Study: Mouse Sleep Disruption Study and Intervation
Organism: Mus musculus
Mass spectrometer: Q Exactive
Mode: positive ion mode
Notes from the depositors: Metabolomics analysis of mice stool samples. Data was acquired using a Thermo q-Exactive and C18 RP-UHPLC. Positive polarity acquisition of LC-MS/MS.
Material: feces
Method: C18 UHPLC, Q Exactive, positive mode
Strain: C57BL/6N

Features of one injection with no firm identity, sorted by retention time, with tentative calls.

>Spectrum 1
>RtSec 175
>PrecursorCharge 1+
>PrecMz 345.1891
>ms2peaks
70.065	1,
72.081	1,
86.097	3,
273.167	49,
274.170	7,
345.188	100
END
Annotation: Likely formula C15H30O7 ([M+Na]+, ion C15H30NaO7+). This scan alone may not settle the call. (p = 0.81).
Peaks: 345.188 precursor; 273.167 C12H26NaO5+
Structure candidates for C15H30O7 [M+Na]+, most likely first: CCCCOCCOCCOCCOCCOCCC(=O)O, p=0.39; CC(O)COC(C)COC(C)COC(C)COCCC(=O)O, p=0.07; something else, p=0.54

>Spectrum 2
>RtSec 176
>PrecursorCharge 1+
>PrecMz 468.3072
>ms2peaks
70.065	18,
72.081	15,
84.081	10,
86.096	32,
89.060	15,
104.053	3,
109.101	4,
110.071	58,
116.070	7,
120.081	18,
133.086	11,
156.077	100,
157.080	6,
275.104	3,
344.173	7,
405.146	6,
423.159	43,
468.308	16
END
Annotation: Best ion formula, uncertain: C24H42N3O6+. This scan alone may not settle the call. (p = 0.73).
Peaks: 468.308 precursor; 156.077 C6H10N3O2+; 116.070 C5H10NO2+; 110.071 C5H8N3+; 109.101 C8H13+; 86.096 C5H12N+; 84.081 C5H10N+; 72.081 C4H10N+; 70.065 C4H8N+

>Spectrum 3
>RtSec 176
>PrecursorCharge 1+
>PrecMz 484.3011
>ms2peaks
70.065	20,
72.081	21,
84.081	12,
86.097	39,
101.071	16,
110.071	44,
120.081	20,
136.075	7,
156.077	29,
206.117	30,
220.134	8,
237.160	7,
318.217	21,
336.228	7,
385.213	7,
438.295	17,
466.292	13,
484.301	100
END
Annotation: Likely formula C24H41N3O7 ([M+H]+, ion C24H42N3O7+). This scan alone may not settle the call. (p = 0.76).
Peaks: 484.301 precursor; 466.292 C24H40N3O6+; 438.295 C23H40N3O5+; 385.213 C22H29N2O4+; 336.228 C18H30N3O3+; 318.217 C18H28N3O2+; 237.160 C13H21N2O2+; 220.134 C13H18NO2+; 206.117 C12H16NO2+; 156.077 C6H10N3O2+; 136.075 C8H10NO+; 110.071 C5H8N3+; 101.071 C4H9N2O+; 86.097 C5H12N+; 84.081 C5H10N+; 72.081 C4H10N+; 70.065 C4H8N+

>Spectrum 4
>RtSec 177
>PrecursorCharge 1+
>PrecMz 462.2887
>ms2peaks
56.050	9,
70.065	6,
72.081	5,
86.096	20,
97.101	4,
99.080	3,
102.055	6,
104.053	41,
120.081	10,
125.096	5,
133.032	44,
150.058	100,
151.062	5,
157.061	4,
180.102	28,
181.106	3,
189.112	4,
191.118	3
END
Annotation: Best ion formula, uncertain: C23H44NO6S+. (p = 0.72).
Peaks: 180.102 C10H14NO2+; 150.058 C5H12NO2S+; 133.032 C5H9O2S+; 125.096 C8H13O+; 104.053 C4H10NS+; 102.055 C4H8NO2+; 97.101 C7H13+; 86.096 C5H12N+; 72.081 C4H10N+; 70.065 C4H8N+; 56.050 C3H6N+

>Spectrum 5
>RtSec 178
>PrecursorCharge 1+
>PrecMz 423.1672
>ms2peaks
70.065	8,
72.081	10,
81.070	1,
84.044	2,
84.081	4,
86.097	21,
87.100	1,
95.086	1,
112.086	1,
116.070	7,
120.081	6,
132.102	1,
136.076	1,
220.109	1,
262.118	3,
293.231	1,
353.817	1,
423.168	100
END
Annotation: Likely formula C22H28N2O4 ([M+K]+, ion C22H28KN2O4+). This ion alone may not settle the call. (p = 0.86).
Peaks: 423.168 precursor; 220.109 C11H19KNO+; 136.076 C8H10NO+; 132.102 C6H14NO2+; 116.070 C5H10NO2+; 86.097 C5H12N+; 84.081 C5H10N+; 84.044 C4H6NO+; 81.070 C6H9+; 72.081 C4H10N+; 70.065 C4H8N+

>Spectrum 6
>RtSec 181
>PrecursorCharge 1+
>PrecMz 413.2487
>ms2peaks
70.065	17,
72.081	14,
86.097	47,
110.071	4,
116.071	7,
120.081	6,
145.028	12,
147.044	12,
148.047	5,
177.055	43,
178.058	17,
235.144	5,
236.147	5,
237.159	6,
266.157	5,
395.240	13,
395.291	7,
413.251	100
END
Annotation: Losses from the precursor: H2O to 395.240. Small ions: 116.071 C5H10NO2+, 86.097 C5H12N+, 72.081 C4H10N+, 70.065 C4H8N+. Often a marker: 86.097 (leucine or isoleucine immonium), 70.065 (proline immonium); isomers are possible. Formula: undetermined. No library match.

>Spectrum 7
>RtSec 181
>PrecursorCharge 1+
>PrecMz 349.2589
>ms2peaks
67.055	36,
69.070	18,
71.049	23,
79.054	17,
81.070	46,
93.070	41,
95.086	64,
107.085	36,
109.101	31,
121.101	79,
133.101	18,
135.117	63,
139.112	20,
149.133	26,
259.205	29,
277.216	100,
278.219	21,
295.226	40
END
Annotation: Losses from the precursor: 3 H2O to 295.226. Small ions: 149.133 C11H17+, 135.117 C10H15+, 133.101 C10H13+, 121.101 C9H13+, 109.101 C8H13+, 107.085 C8H11+, 95.086 C7H11+, 93.070 C7H9+, 81.070 C6H9+, 79.054 C6H7+, 69.070 C5H9+, 67.055 C5H7+. Formula: undetermined. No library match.

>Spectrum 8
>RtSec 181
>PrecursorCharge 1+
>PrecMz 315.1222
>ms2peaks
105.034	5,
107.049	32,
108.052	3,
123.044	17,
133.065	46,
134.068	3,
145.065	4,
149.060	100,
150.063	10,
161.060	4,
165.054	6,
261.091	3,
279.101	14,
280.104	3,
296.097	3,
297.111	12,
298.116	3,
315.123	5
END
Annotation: Likely formula C18H18O5 ([M+H]+, ion C18H19O5+). Class: Furanoid lignans. (p = 0.98).
Peaks: 315.123 precursor; 297.111 C18H17O4+; 279.101 C18H15O3+; 165.054 C9H9O3+; 161.060 C10H9O2+; 149.060 C9H9O2+; 145.065 C10H9O+; 133.065 C9H9O+; 123.044 C7H7O2+; 107.049 C7H7O+; 105.034 C7H5O+
Structure candidates for C18H18O5 [M+H]+, most likely first: 4-Hydroxyenterolactone, O=C1OCC(Cc2cccc(O)c2)C1Cc1ccc(O)c(O)c1, p=0.23; 4'-Hydroxyenterolactone, O=C1OCC(Cc2ccc(O)c(O)c2)C1Cc1cccc(O)c1, p=0.20; 5-Hydroxyenterolactone, O=C1OCC(Cc2cccc(O)c2)C1Cc1cc(O)cc(O)c1, p=0.06; 2'-Hydroxyenterolactone, O=C1OCC(Cc2cccc(O)c2O)C1Cc1cccc(O)c1, p=0.05; something else, p=0.46

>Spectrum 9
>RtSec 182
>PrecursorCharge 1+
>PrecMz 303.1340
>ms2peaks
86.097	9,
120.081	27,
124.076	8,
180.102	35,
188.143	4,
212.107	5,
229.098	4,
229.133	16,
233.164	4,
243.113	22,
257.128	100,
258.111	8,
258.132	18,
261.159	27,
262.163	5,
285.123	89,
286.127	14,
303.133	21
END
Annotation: Ion formula C16H19N2O4+; adduct and structure open. This scan alone may not settle the call. (p = 0.94).
Peaks: 303.133 precursor; 285.123 C16H17N2O3+; 258.111 C15H16NO3+; 257.128 C15H17N2O2+; 243.113 C14H15N2O2+; 229.133 C14H17N2O+; 229.098 C13H13N2O2+; 212.107 C14H14NO+; 188.143 C13H18N+; 180.102 C10H14NO2+; 124.076 C7H10NO+; 86.097 C5H12N+

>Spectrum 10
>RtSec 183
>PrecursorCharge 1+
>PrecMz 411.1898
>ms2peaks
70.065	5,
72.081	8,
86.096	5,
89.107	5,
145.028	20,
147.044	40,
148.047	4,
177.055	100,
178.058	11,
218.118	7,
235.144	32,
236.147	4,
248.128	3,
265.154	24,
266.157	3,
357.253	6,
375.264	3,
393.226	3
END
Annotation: [M+H]+ of C23H26N2O5, probably COc1cc(C=CC(=O)NCCCCNC(=O)C=Cc2ccc(O)cc2)ccc1O. Class: Cinnamic acids and derivatives. (p = 0.71).
Peaks: 265.154 C14H21N2O3+; 235.144 C13H19N2O2+ (*NCCCCNC(=O)C=Cc1ccc(O)cc1); 218.118 C13H16NO2+ (*CCCCNC(=O)C=Cc1ccc(O)cc1); 177.055 C10H9O3+ feruloyl acylium; 147.044 C9H7O2+ coumaroyl acylium; 145.028 C9H5O2+; 89.107 C4H13N2+; 86.096 C5H12N+; 72.081 C4H10N+; 70.065 C4H8N+
Structure candidates for C23H26N2O5 [M+H]+, most likely first: COc1cc(C=CC(=O)NCCCCNC(=O)C=Cc2ccc(O)cc2)ccc1O, p=0.71; Coumaroyl feruloylputrescine, COc1cc(C=CC(=O)N(CCCCN)C(=O)C=Cc2ccc(O)cc2)ccc1O, p=0.04; something else, p=0.25

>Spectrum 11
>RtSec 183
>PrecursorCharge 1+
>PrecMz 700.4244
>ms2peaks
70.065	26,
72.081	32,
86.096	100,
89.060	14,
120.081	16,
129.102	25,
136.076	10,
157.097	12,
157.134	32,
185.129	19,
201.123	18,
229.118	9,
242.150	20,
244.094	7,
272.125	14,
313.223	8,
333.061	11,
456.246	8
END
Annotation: Likely formula C32H57N7O10 ([M+H]+, ion C32H58N7O10+). (p = 0.72).
Peaks: 456.246 C20H34N5O7+; 313.223 C15H29N4O3+; 242.150 C11H20N3O3+; 201.123 C9H17N2O3+; 185.129 C9H17N2O2+; 157.134 C8H17N2O+; 157.097 C7H13N2O2+; 136.076 C8H10NO+; 89.060 C4H9O2+; 86.096 C5H12N+; 72.081 C4H10N+; 70.065 C4H8N+

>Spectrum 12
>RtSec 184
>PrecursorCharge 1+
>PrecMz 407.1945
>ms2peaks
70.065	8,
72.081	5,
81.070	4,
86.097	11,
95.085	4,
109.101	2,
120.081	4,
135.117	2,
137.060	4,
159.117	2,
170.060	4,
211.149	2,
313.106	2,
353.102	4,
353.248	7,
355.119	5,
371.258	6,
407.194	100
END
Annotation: Best ion formula, uncertain: C22H28N2NaO4+. This ion alone may not settle the call. (p = 0.51).
Peaks: 407.194 precursor; 211.149 C16H19+; 170.060 C11H8NO+; 159.117 C12H15+; 137.060 C8H9O2+; 135.117 C10H15+; 109.101 C8H13+; 95.085 C7H11+; 86.097 C5H12N+; 81.070 C6H9+; 72.081 C4H10N+; 70.065 C4H8N+

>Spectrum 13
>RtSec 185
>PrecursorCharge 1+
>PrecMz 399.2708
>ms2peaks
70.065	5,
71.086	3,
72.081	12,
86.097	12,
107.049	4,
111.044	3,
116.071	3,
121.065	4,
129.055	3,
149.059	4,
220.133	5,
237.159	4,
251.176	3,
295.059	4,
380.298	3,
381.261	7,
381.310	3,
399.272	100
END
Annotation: Losses from the precursor: H2O to 381.261. Small ions: 116.071 C5H10NO2+, 86.097 C5H12N+, 72.081 C4H10N+, 71.086 C5H11+, 70.065 C4H8N+. Often a marker: 86.097 (leucine or isoleucine immonium), 70.065 (proline immonium); isomers are possible. Formula: undetermined. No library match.

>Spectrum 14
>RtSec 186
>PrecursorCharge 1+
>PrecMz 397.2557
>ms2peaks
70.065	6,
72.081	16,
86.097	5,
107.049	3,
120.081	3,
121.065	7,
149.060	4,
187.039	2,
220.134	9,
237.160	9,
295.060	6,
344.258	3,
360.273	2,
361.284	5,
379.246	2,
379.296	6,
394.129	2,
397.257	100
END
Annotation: Losses from the precursor: H2O to 379.246. Small ions: 86.097 C5H12N+, 72.081 C4H10N+, 70.065 C4H8N+. Often a marker: 86.097 (leucine or isoleucine immonium), 70.065 (proline immonium); isomers are possible. Formula: undetermined. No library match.

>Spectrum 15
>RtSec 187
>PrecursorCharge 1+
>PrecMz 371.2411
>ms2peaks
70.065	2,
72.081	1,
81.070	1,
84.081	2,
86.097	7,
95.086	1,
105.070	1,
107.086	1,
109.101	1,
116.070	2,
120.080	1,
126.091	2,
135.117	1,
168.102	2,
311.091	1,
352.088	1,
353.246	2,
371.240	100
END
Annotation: Small ions: 135.117 C10H15+, 116.070 C5H10NO2+, 109.101 C8H13+, 107.086 C8H11+, 105.070 C8H9+, 95.086 C7H11+, 86.097 C5H12N+, 84.081 C5H10N+, 81.070 C6H9+, 72.081 C4H10N+, 70.065 C4H8N+. Often a marker: 86.097 (leucine or isoleucine immonium), 84.081 (lysine or pipecolate immonium), 70.065 (proline immonium); isomers are possible. Formula: undetermined. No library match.

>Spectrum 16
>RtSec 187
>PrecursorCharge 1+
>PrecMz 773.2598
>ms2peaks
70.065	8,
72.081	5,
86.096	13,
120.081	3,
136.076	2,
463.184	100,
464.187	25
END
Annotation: Small ions: 86.096 C5H12N+, 70.065 C4H8N+. Formula: undetermined. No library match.

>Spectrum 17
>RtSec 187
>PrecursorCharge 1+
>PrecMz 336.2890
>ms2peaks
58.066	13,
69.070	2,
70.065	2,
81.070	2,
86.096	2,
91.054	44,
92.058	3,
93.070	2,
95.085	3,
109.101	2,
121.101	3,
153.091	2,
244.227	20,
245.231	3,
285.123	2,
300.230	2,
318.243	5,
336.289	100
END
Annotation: Likely formula C21H38NO2 ([M]+, ion C21H38NO2+). (p = 0.83).
Peaks: 336.289 precursor; 244.227 C14H30NO2+; 153.091 C9H13O2+; 121.101 C9H13+; 109.101 C8H13+; 95.085 C7H11+; 93.070 C7H9+; 91.054 C7H7+; 86.096 C5H12N+; 81.070 C6H9+; 69.070 C5H9+; 58.066 C3H8N+
Structure candidates for C21H38NO2 [M]+, most likely first: C[N+](C)(CCCCCCCCCCC(O)CO)Cc1ccccc1 (in silico), p=0.17; something else, p=0.83

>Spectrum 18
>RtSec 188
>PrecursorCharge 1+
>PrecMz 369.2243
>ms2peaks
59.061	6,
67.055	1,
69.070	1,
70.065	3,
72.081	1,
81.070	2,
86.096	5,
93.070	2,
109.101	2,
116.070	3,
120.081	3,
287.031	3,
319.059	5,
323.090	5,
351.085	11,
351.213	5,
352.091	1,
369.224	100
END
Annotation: Losses from the precursor: H2O to 351.213. Small ions: 116.070 C5H10NO2+, 109.101 C8H13+, 93.070 C7H9+, 86.096 C5H12N+, 81.070 C6H9+, 72.081 C4H10N+, 70.065 C4H8N+, 69.070 C5H9+, 67.055 C5H7+, 59.061 C2H7N2+. Often a marker: 86.096 (leucine or isoleucine immonium), 70.065 (proline immonium); isomers are possible. Formula: undetermined. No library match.

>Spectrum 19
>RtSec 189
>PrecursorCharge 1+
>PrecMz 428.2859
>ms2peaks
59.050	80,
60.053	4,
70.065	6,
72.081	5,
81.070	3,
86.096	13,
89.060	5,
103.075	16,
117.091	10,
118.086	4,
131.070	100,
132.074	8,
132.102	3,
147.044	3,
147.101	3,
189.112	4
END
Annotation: Likely formula C19H38O9 ([M+NH4]+, ion C19H42NO9+). (p = 0.86).
Peaks: 189.112 C9H17O4+; 131.070 C6H11O3+; 117.091 C6H13O2+; 103.075 C5H11O2+; 89.060 C4H9O2+; 59.050 C3H7O+

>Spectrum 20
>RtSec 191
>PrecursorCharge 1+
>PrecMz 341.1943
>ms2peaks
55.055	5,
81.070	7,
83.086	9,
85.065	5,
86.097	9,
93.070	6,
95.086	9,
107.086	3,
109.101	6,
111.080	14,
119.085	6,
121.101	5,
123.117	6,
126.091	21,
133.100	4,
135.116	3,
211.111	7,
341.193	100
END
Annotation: Small ions: 123.117 C9H15+, 121.101 C9H13+, 119.085 C9H11+, 109.101 C8H13+, 107.086 C8H11+, 95.086 C7H11+, 93.070 C7H9+, 86.097 C5H12N+, 83.086 C6H11+, 81.070 C6H9+, 55.055 C4H7+. Often a marker: 86.097 (leucine or isoleucine immonium); isomers are possible. Formula candidates: C19H25N4O2+ (100% of fragment height). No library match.

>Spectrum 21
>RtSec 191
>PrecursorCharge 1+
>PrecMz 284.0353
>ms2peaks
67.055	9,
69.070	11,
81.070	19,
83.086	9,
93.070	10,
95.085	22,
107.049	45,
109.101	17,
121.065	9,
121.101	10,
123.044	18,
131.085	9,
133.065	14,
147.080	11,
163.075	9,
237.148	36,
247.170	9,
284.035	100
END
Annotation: Small ions: 93.070 C7H9+, 83.086 C6H11+, 81.070 C6H9+, 69.070 C5H9+, 67.055 C5H7+. Formula: undetermined. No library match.

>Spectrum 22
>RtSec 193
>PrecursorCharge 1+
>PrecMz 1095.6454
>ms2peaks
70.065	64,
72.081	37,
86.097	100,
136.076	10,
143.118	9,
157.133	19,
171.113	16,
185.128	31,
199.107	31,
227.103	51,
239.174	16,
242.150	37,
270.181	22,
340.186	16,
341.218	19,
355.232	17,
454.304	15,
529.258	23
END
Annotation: Best ion formula, uncertain: C50H87N12O15+. This scan alone may not settle the call. (p = 0.72).
Peaks: 270.181 C13H24N3O3+; 242.150 C11H20N3O3+; 199.107 C9H15N2O3+; 185.128 C9H17N2O2+; 171.113 C8H15N2O2+; 157.133 C8H17N2O+; 143.118 C7H15N2O+; 136.076 C8H10NO+; 86.097 C5H12N+; 72.081 C4H10N+; 70.065 C4H8N+

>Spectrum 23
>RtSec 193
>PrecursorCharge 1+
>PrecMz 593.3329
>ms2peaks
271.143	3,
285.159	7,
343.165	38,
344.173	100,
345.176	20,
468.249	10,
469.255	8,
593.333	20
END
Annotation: Likely formula C33H44N4O6 ([M+H]+, ion C33H45N4O6+). (p = 0.74).
Peaks: 593.333 precursor; 469.255 C28H37O6+; 468.249 C26H34N3O5+; 343.165 C19H23N2O4+; 285.159 C17H21N2O2+
Structure candidates for C33H44N4O6 [M+H]+, most likely first: CCC1=C(C)C(Cc2[nH]c(C=C3N=C(CC4NC(=O)C(C)C4CC)C(C)=C3CCC(=O)O)c(CCC(=O)O)c2C)NC1=O (in silico), p=0.16; something else, p=0.84

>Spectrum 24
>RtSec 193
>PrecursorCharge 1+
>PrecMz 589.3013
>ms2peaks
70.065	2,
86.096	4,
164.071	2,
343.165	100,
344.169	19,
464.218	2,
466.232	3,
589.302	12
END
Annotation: Tentatively C=CC1=C(C)C(CC2=NC(=Cc3[nH]c(CC4NC(=O)C(C)=C4CC)c(C)c3CCC(=O)O)C(CCC(=O)O)=C2C)NC1=O (C33H40N4O6, [M+H]+). (p = 0.54).
Peaks: 589.302 precursor; 343.165 C19H23N2O4+
Structure candidates for C33H40N4O6 [M+H]+, most likely first: C=CC1=C(C)C(CC2=NC(=Cc3[nH]c(CC4NC(=O)C(C)=C4CC)c(C)c3CCC(=O)O)C(CCC(=O)O)=C2C)NC1=O, p=0.54; something else, p=0.46

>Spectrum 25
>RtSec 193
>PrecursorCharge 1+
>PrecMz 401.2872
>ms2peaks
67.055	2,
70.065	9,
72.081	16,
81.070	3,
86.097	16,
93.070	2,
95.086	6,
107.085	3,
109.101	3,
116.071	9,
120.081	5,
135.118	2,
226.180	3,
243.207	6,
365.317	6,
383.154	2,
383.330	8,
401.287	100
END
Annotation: Small ions: 135.118 C10H15+, 116.071 C5H10NO2+, 109.101 C8H13+, 107.085 C8H11+, 95.086 C7H11+, 93.070 C7H9+, 86.097 C5H12N+, 81.070 C6H9+, 72.081 C4H10N+, 70.065 C4H8N+, 67.055 C5H7+. Often a marker: 86.097 (leucine or isoleucine immonium), 70.065 (proline immonium); isomers are possible. Formula: undetermined. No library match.
